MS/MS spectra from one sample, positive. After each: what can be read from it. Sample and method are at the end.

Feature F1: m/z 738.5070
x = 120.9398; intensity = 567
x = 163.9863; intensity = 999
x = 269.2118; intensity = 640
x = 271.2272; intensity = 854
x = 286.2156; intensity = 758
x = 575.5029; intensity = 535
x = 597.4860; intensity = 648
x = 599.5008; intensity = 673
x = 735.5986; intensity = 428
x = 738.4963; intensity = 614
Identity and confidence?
Probably PE 36:5, C41H72NO8P, as [M+H]+. Confidence 0.80. RT = 478 s.
Peaks: 269.2118 C16H29O3+; 271.2272 C16H31O3+; 286.2156 C19H28NO+; 575.5029 C37H67O4+; 599.5008 C39H67O4+

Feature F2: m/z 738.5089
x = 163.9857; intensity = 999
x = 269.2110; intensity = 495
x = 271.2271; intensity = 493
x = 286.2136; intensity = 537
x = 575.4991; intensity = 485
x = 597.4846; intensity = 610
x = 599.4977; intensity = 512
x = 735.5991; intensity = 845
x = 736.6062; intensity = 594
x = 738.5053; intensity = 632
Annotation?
Ion formula probably C41H73NO8P+. RT = 479 s

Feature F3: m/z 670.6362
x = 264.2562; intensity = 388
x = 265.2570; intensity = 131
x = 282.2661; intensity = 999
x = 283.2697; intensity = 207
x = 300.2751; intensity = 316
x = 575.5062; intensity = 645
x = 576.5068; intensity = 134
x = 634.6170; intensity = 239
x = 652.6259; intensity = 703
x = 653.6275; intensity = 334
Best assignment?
Ion formula probably C41H84NO5+. Some main peaks are unassigned, so the spectrum may be mixed. RT = 482 s

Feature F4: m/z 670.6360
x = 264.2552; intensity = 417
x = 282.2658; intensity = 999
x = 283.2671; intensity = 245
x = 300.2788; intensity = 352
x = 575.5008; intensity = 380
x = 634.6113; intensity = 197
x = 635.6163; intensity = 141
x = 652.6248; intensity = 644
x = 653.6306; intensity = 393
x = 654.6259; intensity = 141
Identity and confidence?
Ion formula probably C41H84NO5+. Some main peaks are unassigned, so the spectrum may be mixed. RT = 485 s

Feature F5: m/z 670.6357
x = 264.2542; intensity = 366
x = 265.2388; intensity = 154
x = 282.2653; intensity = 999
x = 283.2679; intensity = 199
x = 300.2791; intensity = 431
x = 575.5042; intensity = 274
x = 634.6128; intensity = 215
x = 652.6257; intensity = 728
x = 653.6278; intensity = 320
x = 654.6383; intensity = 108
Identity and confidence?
Ion formula probably C41H84NO5+. RT = 487 s

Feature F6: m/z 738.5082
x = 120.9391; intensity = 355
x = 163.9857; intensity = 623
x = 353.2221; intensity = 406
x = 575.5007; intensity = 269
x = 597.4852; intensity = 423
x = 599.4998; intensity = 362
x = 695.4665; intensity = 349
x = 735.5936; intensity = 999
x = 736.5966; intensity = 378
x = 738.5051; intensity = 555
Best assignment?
Ion formula probably C41H73NO8P+. A better scan would help confirm this. RT = 487 s

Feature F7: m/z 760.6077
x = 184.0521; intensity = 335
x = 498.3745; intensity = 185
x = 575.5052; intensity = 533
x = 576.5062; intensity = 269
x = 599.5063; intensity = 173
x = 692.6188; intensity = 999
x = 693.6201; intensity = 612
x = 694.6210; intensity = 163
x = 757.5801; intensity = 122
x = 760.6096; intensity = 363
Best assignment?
Ion formula probably C46H82NO7+. A better scan would help confirm this. Confidence 0.74. RT = 488 s.
Peaks: 184.0521 C12H8O2+•; 575.5052 C37H67O4+; 599.5063 C39H67O4+; 760.6096 C46H82NO7+ (precursor)

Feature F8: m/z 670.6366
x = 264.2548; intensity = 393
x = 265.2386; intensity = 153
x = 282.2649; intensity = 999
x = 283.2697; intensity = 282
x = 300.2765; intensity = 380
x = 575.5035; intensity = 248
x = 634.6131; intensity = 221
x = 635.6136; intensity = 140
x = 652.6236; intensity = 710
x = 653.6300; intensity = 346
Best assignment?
Ion formula probably C41H84NO5+. Some main peaks are unassigned, so the spectrum may be mixed. RT = 489 s

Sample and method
Organism: Atheniella aurantiidisca
Mass spectrometer: impact HD
Study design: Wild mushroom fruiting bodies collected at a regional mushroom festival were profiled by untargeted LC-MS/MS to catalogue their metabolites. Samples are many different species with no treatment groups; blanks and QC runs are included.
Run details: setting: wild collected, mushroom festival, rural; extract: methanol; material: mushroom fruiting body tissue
Data set: Mount Pisgah Mushrooms 2019 Samples
